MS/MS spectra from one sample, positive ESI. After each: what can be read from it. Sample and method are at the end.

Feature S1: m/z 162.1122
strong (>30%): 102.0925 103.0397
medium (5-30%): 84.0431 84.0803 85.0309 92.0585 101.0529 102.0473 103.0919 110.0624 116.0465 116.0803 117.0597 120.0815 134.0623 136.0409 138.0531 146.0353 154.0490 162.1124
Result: Composition C7H16NO3+; not identified further. This scan alone may not settle the call. Retention time: 16 s.

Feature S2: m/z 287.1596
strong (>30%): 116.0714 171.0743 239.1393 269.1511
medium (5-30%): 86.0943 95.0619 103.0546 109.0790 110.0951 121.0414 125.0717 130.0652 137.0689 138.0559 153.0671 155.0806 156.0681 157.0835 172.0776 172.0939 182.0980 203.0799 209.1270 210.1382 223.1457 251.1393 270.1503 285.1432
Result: Tentative composition C13H23N2O5+. This scan alone may not settle the call. Retention time: 35 s.

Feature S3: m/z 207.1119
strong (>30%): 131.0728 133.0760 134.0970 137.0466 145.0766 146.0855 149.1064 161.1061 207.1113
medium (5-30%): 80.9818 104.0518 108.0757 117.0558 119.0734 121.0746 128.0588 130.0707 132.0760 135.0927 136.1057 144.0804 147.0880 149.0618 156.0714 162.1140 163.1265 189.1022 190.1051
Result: Likely formula C11H14N2O2 ([M+H]+, ion C11H15N2O2+). Confidence 0.74. Retention time: 38 s.
Annotated peaks: 119.0734 = C8H9N+•; 131.0728 = C9H9N+•; 133.0760 = C8H9N2+ (C3H6O2 lost); 134.0970 = C9H12N+ (C2H3NO2 lost); 137.0466 = C7H7NO2+•; 144.0804 = C10H10N+ (CH5NO2 lost); 145.0766 = C9H9N2+ (C2H6O2 lost); 149.1064 = C9H13N2+ (C2H2O2 lost); 162.1140 = C10H14N2+•; 189.1022 = C11H13N2O+ (H2O lost); 207.1113 = C11H15N2O2+ (precursor)

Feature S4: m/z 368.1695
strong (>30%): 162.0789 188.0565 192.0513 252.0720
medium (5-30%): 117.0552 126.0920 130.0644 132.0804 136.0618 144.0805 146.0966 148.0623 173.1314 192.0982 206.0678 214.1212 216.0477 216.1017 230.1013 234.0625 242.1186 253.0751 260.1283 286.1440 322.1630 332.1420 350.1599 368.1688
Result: Small ions: 146.0966 C10H12N+, 144.0805 C10H10N+, 136.0618 C5H6N5+, 132.0804 C9H10N+, 130.0644 C9H8N+, 117.0552 C5H9O3+. Retention time: 42 s.

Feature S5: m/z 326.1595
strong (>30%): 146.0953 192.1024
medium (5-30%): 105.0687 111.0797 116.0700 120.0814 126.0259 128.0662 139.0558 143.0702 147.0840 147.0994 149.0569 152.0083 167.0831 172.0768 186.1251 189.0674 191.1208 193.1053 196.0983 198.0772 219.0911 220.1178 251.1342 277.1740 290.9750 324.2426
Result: Tentative composition C16H24NO6+. This scan alone may not settle the call. Confidence 0.82. Retention time: 45 s.
Annotated peaks: 111.0797 = C7H11O+; 116.0700 = C5H10NO2+; 120.0814 = C8H10N+; 143.0702 = C7H11O3+; 146.0953 = C10H12N+; 192.1024 = C11H14NO2+; 220.1178 = C9H18NO5+

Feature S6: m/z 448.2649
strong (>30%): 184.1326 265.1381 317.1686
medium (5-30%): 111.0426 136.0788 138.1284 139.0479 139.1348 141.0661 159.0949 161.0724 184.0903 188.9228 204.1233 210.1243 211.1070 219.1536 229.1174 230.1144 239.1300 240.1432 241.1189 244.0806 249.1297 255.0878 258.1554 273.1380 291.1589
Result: Small ions: 141.0661 C6H9N2O2+. Retention time: 56 s.

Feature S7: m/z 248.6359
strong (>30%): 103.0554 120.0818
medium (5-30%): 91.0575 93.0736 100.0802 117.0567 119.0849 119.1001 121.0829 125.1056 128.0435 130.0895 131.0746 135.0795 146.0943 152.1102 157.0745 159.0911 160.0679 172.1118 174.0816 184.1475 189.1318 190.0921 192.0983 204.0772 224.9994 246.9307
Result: No confident match or formula. Retention time: 72 s.

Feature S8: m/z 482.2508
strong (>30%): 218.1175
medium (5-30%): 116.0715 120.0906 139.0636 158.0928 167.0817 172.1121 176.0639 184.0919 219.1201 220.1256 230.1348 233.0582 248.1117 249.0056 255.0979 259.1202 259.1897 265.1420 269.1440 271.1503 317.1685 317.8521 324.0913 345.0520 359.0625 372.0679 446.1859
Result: Small ions: 172.1121 C12H14N+, 167.0817 C8H11N2O2+. Retention time: 81 s.

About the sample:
Species: Mus musculus
MS platform: impact
Method: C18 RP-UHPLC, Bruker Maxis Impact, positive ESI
Health: healthy
Extract: methanol-water (1:1)
Material: caecum tissue
Data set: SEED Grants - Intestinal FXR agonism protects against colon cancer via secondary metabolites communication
Tags: SEED Grants, Mouse, GNPS, Metabolomics
Accession: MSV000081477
